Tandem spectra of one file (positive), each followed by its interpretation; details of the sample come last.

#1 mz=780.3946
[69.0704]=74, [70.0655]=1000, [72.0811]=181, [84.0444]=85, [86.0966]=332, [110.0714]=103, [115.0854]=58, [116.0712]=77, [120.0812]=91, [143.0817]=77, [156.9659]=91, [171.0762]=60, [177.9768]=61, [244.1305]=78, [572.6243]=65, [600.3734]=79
Best ion formula, uncertain: C37H55N7NaO10+. This ion alone may not settle the call. Estimated probability 0.72. RT = 327 s.
Fragment ions: 171.0762 C7H11N2O3+; 143.0817 C6H11N2O2+; 120.0812 C8H10N+; 116.0712 C5H10NO2+; 110.0714 C5H8N3+; 86.0966 C5H12N+; 84.0444 C4H6NO+; 72.0811 C4H10N+; 70.0655 C4H8N+; 69.0704 C5H9+

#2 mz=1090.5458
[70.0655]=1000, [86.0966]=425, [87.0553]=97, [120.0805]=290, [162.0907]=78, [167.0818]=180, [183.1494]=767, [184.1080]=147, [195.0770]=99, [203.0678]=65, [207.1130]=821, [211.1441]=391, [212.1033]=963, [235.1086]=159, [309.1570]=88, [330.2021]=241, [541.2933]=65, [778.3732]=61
Small ions: 167.0818 C8H11N2O2+, 120.0805 C8H10N+, 87.0553 C3H7N2O+, 86.0966 C5H12N+, 70.0655 C4H8N+. Formula: undetermined. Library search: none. RT = 329 s

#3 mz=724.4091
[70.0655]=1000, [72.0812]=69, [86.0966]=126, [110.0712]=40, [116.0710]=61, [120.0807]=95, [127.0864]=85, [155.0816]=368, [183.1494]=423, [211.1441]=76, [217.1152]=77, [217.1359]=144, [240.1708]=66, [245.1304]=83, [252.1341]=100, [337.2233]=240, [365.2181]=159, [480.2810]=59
Small ions: 155.0816 C7H11N2O2+, 127.0864 C6H11N2O+, 120.0807 C8H10N+, 116.0710 C5H10NO2+, 86.0966 C5H12N+, 72.0812 C4H10N+, 70.0655 C4H8N+. Formula: undetermined. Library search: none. RT = 330 s

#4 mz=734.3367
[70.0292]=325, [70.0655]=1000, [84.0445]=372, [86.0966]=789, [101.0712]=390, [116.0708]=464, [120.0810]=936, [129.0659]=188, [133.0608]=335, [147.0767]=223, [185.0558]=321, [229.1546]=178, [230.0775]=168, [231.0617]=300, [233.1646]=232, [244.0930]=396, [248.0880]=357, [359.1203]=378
C33H48N7O12+; most likely C33H47N7O12 as [M+H]+. No structure assigned. Estimated probability 0.81. RT = 331 s.
Fragment ions: 359.1203 C13H19N4O8+; 248.0880 C8H14N3O6+; 244.0930 C9H14N3O5+; 233.1646 C14H21N2O+; 231.0617 C8H11N2O6+; 230.0775 C8H12N3O5+; 229.1546 C11H21N2O3+; 185.0558 C7H9N2O4+; 147.0767 C5H11N2O3+; 133.0608 C4H9N2O3+; 129.0659 C5H9N2O2+; 120.0810 C8H10N+; 116.0708 C5H10NO2+; 101.0712 C4H9N2O+; 86.0966 C5H12N+; 84.0445 C4H6NO+; 70.0655 C4H8N+; 70.0292 C3H4NO+

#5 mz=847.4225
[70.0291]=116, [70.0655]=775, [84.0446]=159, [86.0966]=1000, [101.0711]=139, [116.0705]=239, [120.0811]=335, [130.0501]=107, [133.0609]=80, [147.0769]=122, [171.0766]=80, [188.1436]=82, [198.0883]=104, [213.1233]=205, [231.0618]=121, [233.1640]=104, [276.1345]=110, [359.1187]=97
C39H59N8O13+; most likely C39H58N8O13 as [M+H]+. No structure assigned. Estimated probability 0.78. RT = 333 s.
Fragment ions: 276.1345 C14H18N3O3+; 233.1640 C12H19N5+•; 213.1233 C10H17N2O3+; 198.0883 C8H12N3O3+; 188.1436 C13H18N+; 171.0766 C7H11N2O3+; 147.0769 C5H11N2O3+; 133.0609 C4H9N2O3+; 130.0501 C5H8NO3+; 120.0811 C8H10N+; 116.0705 C5H10NO2+; 101.0711 C4H9N2O+; 86.0966 C5H12N+; 84.0446 C4H6NO+; 70.0655 C4H8N+; 70.0291 C3H4NO+

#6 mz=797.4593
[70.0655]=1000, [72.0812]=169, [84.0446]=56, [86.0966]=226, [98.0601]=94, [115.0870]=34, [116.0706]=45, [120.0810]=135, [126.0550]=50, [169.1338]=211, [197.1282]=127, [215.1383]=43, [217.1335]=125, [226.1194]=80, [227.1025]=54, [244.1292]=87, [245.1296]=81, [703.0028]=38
C40H61N8O9+; most likely C40H60N8O9 as [M+H]+. No structure assigned. Estimated probability 0.81. RT = 338 s.
Fragment ions: 245.1296 C14H17N2O2+; 244.1292 C10H18N3O4+; 227.1025 C10H15N2O4+; 226.1194 C10H16N3O3+; 217.1335 C13H17N2O+; 197.1282 C10H17N2O2+; 169.1338 C9H17N2O+; 126.0550 C6H8NO2+; 120.0810 C8H10N+; 116.0706 C5H10NO2+; 98.0601 C5H8NO+; 86.0966 C5H12N+; 84.0446 C4H6NO+; 72.0812 C4H10N+; 70.0655 C4H8N+
Chance of each structure for C40H60N8O9 [M+H]+: CC(C)CC(NC(=O)C(Cc1ccccc1)NC(=O)C1CCCN1C(=O)C1CCCN1C(=O)C(N)C(C)C)C(=O)NC(CCC(N)=O)C(=O)N1CCCC1C(=O)O (48%); none of these (52%)

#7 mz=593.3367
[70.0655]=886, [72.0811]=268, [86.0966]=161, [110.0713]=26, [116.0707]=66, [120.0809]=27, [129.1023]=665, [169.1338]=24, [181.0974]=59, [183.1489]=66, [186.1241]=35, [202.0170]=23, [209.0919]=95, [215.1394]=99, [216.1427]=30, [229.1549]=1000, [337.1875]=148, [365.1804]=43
Small ions: 129.1023 C6H13N2O+, 116.0707 C5H10NO2+, 86.0966 C5H12N+, 72.0811 C4H10N+, 70.0655 C4H8N+. Formula candidates: C30H49N4O6S+, score 0.12. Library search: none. RT = 339 s

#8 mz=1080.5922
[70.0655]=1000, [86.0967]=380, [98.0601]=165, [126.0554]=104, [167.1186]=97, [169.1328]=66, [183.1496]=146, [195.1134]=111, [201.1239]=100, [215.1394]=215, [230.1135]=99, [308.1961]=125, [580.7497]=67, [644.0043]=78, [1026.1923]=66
Small ions: 167.1186 C9H15N2O+, 126.0554 C6H8NO2+, 98.0601 C5H8NO+, 86.0967 C5H12N+, 70.0655 C4H8N+. Formula: undetermined. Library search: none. RT = 339 s

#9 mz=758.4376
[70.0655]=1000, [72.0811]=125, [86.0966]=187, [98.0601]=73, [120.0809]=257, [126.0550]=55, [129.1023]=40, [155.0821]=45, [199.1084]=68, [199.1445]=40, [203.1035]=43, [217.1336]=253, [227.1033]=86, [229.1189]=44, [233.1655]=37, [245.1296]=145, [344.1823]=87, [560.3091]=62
Small ions: 126.0550 C6H8NO2+, 120.0809 C8H10N+, 98.0601 C5H8NO+, 86.0966 C5H12N+, 72.0811 C4H10N+, 70.0655 C4H8N+. Formula: undetermined. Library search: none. RT = 339 s

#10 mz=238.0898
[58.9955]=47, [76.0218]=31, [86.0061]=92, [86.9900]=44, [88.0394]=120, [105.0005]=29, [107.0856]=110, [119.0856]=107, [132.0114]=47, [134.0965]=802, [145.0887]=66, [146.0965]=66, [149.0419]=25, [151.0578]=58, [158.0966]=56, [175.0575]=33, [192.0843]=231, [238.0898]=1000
Tentatively 2-(3,4-dimethylphenyl)-1,3-thiazolidine-4-carboxylic acid, Cc1ccc(C2NC(C(=O)O)CS2)cc1C or a related isomer (C12H15NO2S, [M+H]+). Class: Carboxylic acids and derivatives. Estimated probability 0.51. RT = 341 s.
Fragment ions: 238.0898 precursor; 192.0843 C11H14NS+ (CH2O2 lost); 175.0575 C11H11S+ (CH5NO2 lost); 158.0966 C11H12N+ (CH4O2S lost); 151.0578 C9H11S+ (C3H5NO2 lost); 146.0965 C10H12N+ (C2H4O2S lost); 134.0965 C9H12N+; 132.0114 C4H6NO2S+; 119.0856 C9H11+; 107.0856 C8H11+; 88.0394 C3H6NO2+; 86.9900 C3H3OS+; 86.0061 C3H4NS+; 58.9955 C2H3S+
Chance of each structure for C12H15NO2S [M+H]+: 2-(3,5-dimethylphenyl)-1,3-thiazolidine-4-carboxylic acid, Cc1cc(C)cc(C2NC(C(=O)O)CS2)c1 (30%); 2-(3,4-dimethylphenyl)-1,3-thiazolidine-4-carboxylic acid, Cc1ccc(C2NC(C(=O)O)CS2)cc1C (27%); 2-(2,5-dimethylphenyl)-1,3-thiazolidine-4-carboxylic acid, Cc1ccc(C)c(C2NC(C(=O)O)CS2)c1 (3%); none of these (40%)

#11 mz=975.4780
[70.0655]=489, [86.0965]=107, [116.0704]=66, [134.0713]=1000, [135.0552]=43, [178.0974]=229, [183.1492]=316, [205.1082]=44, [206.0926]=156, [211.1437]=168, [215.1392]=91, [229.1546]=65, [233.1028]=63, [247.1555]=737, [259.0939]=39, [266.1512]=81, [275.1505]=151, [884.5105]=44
Small ions: 134.0713 C7H8N3+, 116.0704 C5H10NO2+, 86.0965 C5H12N+, 70.0655 C4H8N+. Formula: undetermined. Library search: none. RT = 341 s

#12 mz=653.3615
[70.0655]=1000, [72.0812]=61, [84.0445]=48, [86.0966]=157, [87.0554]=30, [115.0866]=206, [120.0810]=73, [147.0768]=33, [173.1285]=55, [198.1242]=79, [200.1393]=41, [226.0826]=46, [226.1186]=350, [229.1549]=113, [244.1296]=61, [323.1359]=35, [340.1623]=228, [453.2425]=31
C29H49N8O9+; most likely C29H48N8O9 as [M+H]+. No structure assigned. Estimated probability 0.87. RT = 341 s.
Fragment ions: 340.1623 C14H22N5O5+; 244.1296 C10H18N3O4+; 229.1549 C11H21N2O3+; 226.1186 C10H16N3O3+; 226.0826 C9H12N3O4+; 200.1393 C9H18N3O2+; 198.1242 C9H16N3O2+; 173.1285 C8H17N2O2+; 120.0810 C8H10N+; 115.0866 C5H11N2O+; 86.0966 C5H12N+; 84.0445 C4H6NO+; 72.0812 C4H10N+; 70.0655 C4H8N+

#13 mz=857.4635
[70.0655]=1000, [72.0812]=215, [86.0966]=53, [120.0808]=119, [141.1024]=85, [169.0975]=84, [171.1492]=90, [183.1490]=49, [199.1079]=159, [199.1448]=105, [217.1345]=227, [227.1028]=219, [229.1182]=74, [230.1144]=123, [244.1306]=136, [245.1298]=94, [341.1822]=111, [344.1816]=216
Small ions: 171.1492 C9H19N2O+, 169.0975 C8H13N2O2+, 141.1024 C7H13N2O+, 120.0808 C8H10N+, 86.0966 C5H12N+, 72.0812 C4H10N+, 70.0655 C4H8N+. Formula: undetermined. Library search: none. RT = 342 s

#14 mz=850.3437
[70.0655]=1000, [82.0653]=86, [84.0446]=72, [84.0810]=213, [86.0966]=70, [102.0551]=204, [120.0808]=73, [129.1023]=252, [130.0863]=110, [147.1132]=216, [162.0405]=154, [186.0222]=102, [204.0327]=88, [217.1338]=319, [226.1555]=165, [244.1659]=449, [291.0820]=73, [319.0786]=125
Small ions: 147.1132 C6H15N2O2+, 130.0863 C6H12NO2+, 129.1023 C6H13N2O+, 120.0808 C8H10N+, 102.0551 C4H8NO2+, 86.0966 C5H12N+, 84.0810 C5H10N+, 84.0446 C4H6NO+, 82.0653 C5H8N+, 70.0655 C4H8N+. Formula: undetermined. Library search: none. RT = 344 s

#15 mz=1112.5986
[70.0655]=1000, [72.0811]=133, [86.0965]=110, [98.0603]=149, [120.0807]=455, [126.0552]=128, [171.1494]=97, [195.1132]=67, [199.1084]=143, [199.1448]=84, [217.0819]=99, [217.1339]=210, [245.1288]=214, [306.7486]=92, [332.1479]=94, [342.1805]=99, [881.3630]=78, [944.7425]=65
Small ions: 171.1494 C9H19N2O+, 126.0552 C6H8NO2+, 120.0807 C8H10N+, 98.0603 C5H8NO+, 86.0965 C5H12N+, 72.0811 C4H10N+, 70.0655 C4H8N+. Formula: undetermined. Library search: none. RT = 344 s

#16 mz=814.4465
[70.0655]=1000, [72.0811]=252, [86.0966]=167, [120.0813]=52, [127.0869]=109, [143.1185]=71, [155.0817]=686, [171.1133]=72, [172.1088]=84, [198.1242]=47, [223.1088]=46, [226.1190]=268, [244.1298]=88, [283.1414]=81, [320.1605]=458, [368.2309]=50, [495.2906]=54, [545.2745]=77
Small ions: 171.1133 C8H15N2O2+, 155.0817 C7H11N2O2+, 143.1185 C7H15N2O+, 127.0869 C6H11N2O+, 120.0813 C8H10N+, 86.0966 C5H12N+, 72.0811 C4H10N+, 70.0655 C4H8N+. Formula: undetermined. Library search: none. RT = 345 s

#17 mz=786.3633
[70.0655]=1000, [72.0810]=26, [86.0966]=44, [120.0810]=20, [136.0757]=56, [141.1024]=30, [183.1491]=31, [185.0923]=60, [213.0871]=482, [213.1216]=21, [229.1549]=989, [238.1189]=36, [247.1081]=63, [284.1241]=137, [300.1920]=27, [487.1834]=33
C37H52N7O12+; most likely C37H51N7O12 as [M+H]+. No structure assigned. Estimated probability 0.82. RT = 352 s.
Fragment ions: 284.1241 C12H18N3O5+; 247.1081 C13H15N2O3+; 229.1549 C11H21N2O3+; 213.0871 C9H13N2O4+; 185.0923 C8H13N2O3+; 136.0757 C8H10NO+; 86.0966 C5H12N+; 70.0655 C4H8N+

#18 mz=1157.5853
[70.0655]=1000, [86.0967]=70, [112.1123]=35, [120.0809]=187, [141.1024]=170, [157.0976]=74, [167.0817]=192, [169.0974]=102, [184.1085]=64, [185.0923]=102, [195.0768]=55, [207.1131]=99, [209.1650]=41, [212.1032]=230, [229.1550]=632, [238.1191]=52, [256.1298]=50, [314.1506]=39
Best ion formula, uncertain: C53H81N12O17+. Estimated probability 0.63. RT = 353 s.
Fragment ions: 238.1191 C11H16N3O3+; 229.1550 C11H21N2O3+; 212.1032 C9H14N3O3+; 209.1650 C12H21N2O+; 207.1131 C11H15N2O2+; 195.0768 C9H11N2O3+; 185.0923 C8H13N2O3+; 184.1085 C8H14N3O2+; 169.0974 C8H13N2O2+; 167.0817 C8H11N2O2+; 157.0976 C7H13N2O2+; 141.1024 C7H13N2O+; 120.0809 C8H10N+; 86.0967 C5H12N+; 70.0655 C4H8N+

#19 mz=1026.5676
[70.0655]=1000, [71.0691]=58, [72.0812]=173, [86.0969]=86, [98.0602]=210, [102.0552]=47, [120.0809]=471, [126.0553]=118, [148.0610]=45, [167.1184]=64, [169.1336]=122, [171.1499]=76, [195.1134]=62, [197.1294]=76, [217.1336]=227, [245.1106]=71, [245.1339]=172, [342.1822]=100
Best ion formula, uncertain: C50H77N10O13+. The selected precursor is its M+1 isotope peak. Estimated probability 0.71. RT = 355 s

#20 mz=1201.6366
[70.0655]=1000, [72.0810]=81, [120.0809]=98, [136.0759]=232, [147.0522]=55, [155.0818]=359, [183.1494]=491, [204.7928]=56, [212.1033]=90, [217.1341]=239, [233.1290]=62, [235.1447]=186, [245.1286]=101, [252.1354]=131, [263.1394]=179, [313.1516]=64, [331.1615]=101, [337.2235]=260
Small ions: 155.0818 C7H11N2O2+, 136.0759 C8H10NO+, 120.0809 C8H10N+, 72.0810 C4H10N+, 70.0655 C4H8N+. Formula: undetermined. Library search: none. RT = 358 s

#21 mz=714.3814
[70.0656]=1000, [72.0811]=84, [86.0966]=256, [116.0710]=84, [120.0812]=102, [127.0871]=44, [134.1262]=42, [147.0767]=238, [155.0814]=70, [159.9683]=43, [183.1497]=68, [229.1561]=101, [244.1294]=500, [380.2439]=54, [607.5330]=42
Best ion formula, uncertain: C33H53N7NaO9+. This ion alone may not settle the call. Estimated probability 0.77. RT = 367 s.
Fragment ions: 244.1294 C10H18N3O4+; 229.1561 C14H22NaO+; 183.1497 C10H19N2O+; 155.0814 C7H11N2O2+; 147.0767 C5H11N2O3+; 127.0871 C6H11N2O+; 120.0812 C8H10N+; 116.0710 C5H10NO2+; 86.0966 C5H12N+; 72.0811 C4H10N+; 70.0656 C4H8N+

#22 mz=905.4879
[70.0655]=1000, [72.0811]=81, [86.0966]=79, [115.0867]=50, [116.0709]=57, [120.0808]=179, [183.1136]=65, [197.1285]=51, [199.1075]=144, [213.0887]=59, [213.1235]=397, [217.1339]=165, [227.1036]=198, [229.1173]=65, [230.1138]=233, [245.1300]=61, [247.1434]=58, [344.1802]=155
Small ions: 120.0808 C8H10N+, 116.0709 C5H10NO2+, 86.0966 C5H12N+, 72.0811 C4H10N+, 70.0655 C4H8N+. Formula: undetermined. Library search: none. RT = 374 s

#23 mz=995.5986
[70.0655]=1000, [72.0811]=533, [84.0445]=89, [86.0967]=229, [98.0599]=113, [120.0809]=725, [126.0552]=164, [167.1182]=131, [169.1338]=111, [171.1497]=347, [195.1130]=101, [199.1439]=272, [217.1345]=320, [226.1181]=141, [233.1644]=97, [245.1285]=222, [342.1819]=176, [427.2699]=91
Best ion formula, uncertain: C50H79N10O11+. Estimated probability 0.56. RT = 384 s.
Fragment ions: 342.1819 C19H24N3O3+; 245.1285 C14H17N2O2+; 233.1644 C14H21N2O+; 226.1181 C10H16N3O3+; 217.1345 C13H17N2O+; 199.1439 C10H19N2O2+; 195.1130 C10H15N2O2+; 171.1497 C9H19N2O+; 169.1338 C9H17N2O+; 167.1182 C9H15N2O+; 126.0552 C6H8NO2+; 120.0809 C8H10N+; 98.0599 C5H8NO+; 86.0967 C5H12N+; 84.0445 C4H6NO+; 72.0811 C4H10N+; 70.0655 C4H8N+

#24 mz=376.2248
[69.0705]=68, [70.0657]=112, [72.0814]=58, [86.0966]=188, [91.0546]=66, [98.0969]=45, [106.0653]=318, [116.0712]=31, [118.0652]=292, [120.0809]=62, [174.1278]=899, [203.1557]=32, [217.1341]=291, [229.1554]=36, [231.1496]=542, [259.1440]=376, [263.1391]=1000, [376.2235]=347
Best ion formula, uncertain: C20H30N3O4+. Class: Carboxylic acids and derivatives. Estimated probability 0.88. RT = 385 s.
Fragment ions: 376.2235 precursor; 263.1391 C14H19N2O3+; 259.1440 C15H19N2O2+; 231.1496 C14H19N2O+; 217.1341 C13H17N2O+; 174.1278 C12H16N+; 120.0809 C8H10N+; 118.0652 C8H8N+; 106.0653 C7H8N+; 98.0969 C6H12N+; 91.0546 C7H7+; 86.0966 C5H12N+; 72.0814 C4H10N+; 70.0657 C4H8N+; 69.0705 C5H9+

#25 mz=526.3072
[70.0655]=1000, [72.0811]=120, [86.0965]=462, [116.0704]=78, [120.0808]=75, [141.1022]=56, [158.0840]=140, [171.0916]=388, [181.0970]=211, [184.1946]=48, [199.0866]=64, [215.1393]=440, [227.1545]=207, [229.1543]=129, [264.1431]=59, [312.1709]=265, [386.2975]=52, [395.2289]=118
Small ions: 171.0916 C11H11N2+, 141.1022 C7H13N2O+, 120.0808 C8H10N+, 116.0704 C5H10NO2+, 86.0965 C5H12N+, 72.0811 C4H10N+, 70.0655 C4H8N+. Formula candidates: C33H40N3O3+, score 0.34. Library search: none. RT = 387 s

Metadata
Organism: Bacteroides thetaiotaomicron
MS platform: Q Exactive
Study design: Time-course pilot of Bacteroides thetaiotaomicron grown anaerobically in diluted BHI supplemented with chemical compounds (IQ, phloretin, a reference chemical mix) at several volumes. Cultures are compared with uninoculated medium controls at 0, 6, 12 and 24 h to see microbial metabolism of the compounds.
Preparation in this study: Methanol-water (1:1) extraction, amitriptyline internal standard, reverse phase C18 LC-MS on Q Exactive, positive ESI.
Sample metadata: strain: VPI-5482; material: culture supernatant; medium: diluted BHI; dose: 100 uL; extract: methanol-water (1:1); treatment: none (BHI only); time: 6 h; setting: anaerobic; method: C18 reverse phase, positive ESI, Q Exactive
Title: Bacteroides thetaiotaomicron
Repository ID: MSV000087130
